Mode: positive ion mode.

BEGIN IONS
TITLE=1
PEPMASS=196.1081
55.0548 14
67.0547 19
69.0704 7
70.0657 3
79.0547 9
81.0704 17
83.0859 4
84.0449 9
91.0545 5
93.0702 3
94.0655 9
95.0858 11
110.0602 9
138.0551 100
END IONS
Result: Tentative composition C9H14N3O2+. Estimated probability 0.78. The spectrum may be mixed. Retention 148 s. Energy setting: 57.

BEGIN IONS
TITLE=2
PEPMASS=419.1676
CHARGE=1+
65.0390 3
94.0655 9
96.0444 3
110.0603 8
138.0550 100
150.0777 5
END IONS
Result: Small ions: 138.0550 C7H8NO2+, 110.0603 C6H8NO+, 94.0655 C6H8N+. No formula scored well. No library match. Retention 148 s. Energy setting: 57.

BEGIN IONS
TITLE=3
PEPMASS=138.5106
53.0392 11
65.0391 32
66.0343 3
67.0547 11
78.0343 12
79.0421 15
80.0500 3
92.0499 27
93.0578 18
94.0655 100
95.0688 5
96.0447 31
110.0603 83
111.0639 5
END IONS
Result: No formula scored well. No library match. The spectrum may be mixed. Retention 149 s. Energy setting: 57.

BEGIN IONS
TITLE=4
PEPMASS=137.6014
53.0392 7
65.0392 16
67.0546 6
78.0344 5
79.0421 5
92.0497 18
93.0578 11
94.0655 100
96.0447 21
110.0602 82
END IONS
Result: No formula scored well. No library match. The spectrum may be mixed. Retention 149 s. Energy setting: 57.

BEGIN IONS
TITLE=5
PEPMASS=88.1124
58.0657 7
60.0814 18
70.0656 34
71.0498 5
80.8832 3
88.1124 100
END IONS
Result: Losses from the precursor: C2H4 to 60.0814. Composition C5H14N+; not identified further. This scan alone may not settle the call. Retention 150 s. Energy setting: 57.

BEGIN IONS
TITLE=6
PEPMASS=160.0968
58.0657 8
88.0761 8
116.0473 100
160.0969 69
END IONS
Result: Tentative composition C7H14NO3+. Estimated probability 0.70. The spectrum may be mixed. Retention 152 s. Energy setting: 57.

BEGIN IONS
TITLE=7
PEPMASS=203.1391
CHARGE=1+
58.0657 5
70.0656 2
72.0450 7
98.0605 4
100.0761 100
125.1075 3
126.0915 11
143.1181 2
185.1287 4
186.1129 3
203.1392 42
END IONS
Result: [M+H]+ of C9H18N2O3; best candidate, uncertain: N-Acetylisoputreanine, CC(=O)NCCCNCCCC(=O)O. Class: Carboxylic acids and derivatives. Estimated probability 0.68. Retention 152 s. Energy setting: 57.
Structure candidates for C9H18N2O3 [M+H]+, most likely first: 0.68 N-Acetylisoputreanine, CC(=O)NCCCNCCCC(=O)O; 0.32 not listed

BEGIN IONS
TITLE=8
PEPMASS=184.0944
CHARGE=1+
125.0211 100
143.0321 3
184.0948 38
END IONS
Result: Losses from the precursor: C3H9N to 125.0211. Tentatively Carnitine, C[N+](C)(C)CC(O)CC(=O)O or a related isomer (C7H15NO3, [M+Na]+). Estimated probability 0.51. Retention 153 s. Energy setting: 57.
Structure candidates for C7H16NO3 [M+Na]+, most likely first: 0.30 Carnitine, C[N+](C)(C)CC(O)CC(=O)O; 0.70 not listed

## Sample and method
MS platform: Thermo Q Exactive HF hybrid Orbitrap
Run type: medium control
Medium: Brain Heart Infusion
Material: bacterial growth medium
This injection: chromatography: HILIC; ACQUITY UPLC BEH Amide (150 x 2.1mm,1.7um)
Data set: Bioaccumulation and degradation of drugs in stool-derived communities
